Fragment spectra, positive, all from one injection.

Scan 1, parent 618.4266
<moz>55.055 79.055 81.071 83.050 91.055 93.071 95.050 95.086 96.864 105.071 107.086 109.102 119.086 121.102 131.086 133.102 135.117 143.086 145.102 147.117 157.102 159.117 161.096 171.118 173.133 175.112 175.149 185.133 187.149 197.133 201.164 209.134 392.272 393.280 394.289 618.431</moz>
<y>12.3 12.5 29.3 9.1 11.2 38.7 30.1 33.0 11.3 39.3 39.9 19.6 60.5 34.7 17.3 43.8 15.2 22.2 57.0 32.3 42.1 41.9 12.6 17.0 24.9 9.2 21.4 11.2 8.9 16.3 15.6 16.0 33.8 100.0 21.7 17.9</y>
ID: Small ions: 159.117 C12H15+, 157.102 C12H13+, 145.102 C11H13+, 133.102 C10H13+, 119.086 C9H11+. Ranked ion formulas (unconfirmed): C38H56N3O4+ (score 0.11, explains 100%).

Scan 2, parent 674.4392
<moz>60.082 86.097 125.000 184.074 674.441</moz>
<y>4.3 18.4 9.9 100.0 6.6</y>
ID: Assigned ions: 184.074 C5H15NO4P+, 86.097 C5H12N+. Ion formula probably C35H65NO9P+. Class: Glycerophospholipids.

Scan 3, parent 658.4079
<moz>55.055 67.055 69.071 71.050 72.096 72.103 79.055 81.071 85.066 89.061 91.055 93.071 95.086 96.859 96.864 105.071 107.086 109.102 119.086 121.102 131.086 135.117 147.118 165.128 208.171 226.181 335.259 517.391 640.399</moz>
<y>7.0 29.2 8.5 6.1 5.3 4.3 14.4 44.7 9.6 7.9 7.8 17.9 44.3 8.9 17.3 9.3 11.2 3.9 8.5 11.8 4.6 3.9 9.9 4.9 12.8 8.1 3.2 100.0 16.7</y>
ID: Losses from the precursor: H2O to 640.399, C2H8NO4P to 517.391. Main product ions: 640.399 C34H59NO8P+, 517.391 C32H53O5+, 95.086 C7H11+, 93.071 C7H9+, 81.071 C6H9+, 67.055 C5H7+. Ion formula probably C34H61NO9P+.

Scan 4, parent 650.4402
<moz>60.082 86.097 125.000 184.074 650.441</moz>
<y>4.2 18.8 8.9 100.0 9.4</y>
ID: Peaks explained: 184.074 C5H15NO4P+, 125.000 C2H6O4P+, 86.097 C5H12N+, 60.082 C3H10N+. Probably PC 25:1;O, C33H65NO9P, as [M]+.

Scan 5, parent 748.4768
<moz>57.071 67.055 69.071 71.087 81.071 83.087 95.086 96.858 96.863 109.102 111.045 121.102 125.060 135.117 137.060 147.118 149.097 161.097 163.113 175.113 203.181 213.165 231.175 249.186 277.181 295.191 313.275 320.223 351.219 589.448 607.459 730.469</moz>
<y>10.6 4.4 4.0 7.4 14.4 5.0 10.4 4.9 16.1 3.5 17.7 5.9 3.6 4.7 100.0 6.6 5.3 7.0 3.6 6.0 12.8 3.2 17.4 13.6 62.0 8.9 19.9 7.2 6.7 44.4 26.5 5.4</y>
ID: Losses from the precursor: C2H8NO4P to 607.459. Fragment formulas: 607.459 C36H63O7+, 589.448 C36H61O6+, 277.181 C17H25O3+, 137.060 C8H9O2+. Ion formula probably C38H71NO11P+.

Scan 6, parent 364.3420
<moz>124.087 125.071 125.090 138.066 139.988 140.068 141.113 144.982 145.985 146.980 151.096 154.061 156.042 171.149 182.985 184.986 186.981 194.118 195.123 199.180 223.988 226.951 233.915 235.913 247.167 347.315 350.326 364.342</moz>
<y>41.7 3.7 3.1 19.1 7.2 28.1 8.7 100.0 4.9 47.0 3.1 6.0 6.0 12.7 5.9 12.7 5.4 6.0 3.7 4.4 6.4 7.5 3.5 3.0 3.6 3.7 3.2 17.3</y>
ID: Ion formula probably C20H46NO4+. This scan alone may not settle the call. Some main peaks are unassigned, so the spectrum may be mixed.

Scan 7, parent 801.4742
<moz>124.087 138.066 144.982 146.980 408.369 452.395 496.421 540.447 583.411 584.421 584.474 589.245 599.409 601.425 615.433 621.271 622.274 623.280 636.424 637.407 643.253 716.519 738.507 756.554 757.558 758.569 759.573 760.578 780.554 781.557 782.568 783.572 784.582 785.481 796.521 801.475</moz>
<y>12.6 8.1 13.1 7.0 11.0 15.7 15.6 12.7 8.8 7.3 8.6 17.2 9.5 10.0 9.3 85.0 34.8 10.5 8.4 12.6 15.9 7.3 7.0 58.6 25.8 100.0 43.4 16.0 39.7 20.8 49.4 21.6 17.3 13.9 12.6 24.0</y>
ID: Small ions: 138.066 C6H8N3O+, 124.087 C6H10N3+.

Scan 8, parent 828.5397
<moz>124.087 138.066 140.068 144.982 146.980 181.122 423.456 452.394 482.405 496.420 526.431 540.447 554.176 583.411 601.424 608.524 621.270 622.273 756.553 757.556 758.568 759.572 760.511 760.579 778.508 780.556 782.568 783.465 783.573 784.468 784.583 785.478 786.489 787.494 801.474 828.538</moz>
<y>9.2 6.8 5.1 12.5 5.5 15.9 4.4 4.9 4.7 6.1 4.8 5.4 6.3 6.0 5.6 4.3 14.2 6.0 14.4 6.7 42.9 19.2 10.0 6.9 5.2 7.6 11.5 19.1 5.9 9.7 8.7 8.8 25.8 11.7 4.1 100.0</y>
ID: Small ions: 138.066 C6H8N3O+, 124.087 C6H10N3+.
